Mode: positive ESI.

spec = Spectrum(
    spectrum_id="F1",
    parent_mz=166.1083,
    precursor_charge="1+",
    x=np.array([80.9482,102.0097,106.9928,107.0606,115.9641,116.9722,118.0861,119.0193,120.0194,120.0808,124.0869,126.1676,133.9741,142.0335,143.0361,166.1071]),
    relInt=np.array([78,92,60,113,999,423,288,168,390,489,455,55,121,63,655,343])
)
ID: Fragments with one fitting formula: 124.0869 C6H10N3+, 120.0808 C8H10N+, 118.0861 C5H12NO2+, 107.0606 C6H7N2+. Possible markers: 120.0808 (phenylalanine immonium). RT = 0.0 min

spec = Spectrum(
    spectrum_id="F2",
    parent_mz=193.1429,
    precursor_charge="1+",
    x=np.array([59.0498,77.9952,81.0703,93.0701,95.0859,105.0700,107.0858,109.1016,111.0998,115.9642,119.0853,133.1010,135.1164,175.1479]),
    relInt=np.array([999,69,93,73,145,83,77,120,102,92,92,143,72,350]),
    annotation=["C3H7O+","","C6H9+","C7H9+","C7H11+ (loss of C2H10O4)","C8H9+ (loss of CH12O4)","C8H11+ (loss of CH10O4)","C8H13+ (loss of CH8O4)","","","","","",""]
)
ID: Tentative composition C9H21O4+. The call may need more than this one scan. Estimated probability 0.81. RT = 0.9 min.
Structure candidates for C9H20O4 [M+H]+, most likely first: 3-[3-(3-hydroxypropoxy)propoxy]propan-1-ol, OCCCOCCCOCCCO, p=0.06; 2-[2-(2-hydroxypropoxy)propoxy]propan-1-ol, CC(O)COC(C)COC(C)CO, p=0.05; other, p=0.89

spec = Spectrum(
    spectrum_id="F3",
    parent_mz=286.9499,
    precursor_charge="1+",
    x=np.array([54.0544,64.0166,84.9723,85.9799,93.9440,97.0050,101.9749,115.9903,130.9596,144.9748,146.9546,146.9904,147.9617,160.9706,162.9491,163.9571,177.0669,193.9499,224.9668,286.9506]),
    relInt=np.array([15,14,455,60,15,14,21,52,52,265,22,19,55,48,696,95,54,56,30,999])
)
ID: Likely inorganic or metal-containing ion. Estimated probability 0.80. RT = 1.1 min

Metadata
Species: Homo sapiens
MS platform: Q-Exactive HF
Treatment: after mindfulness training
Time: after training
Dataset: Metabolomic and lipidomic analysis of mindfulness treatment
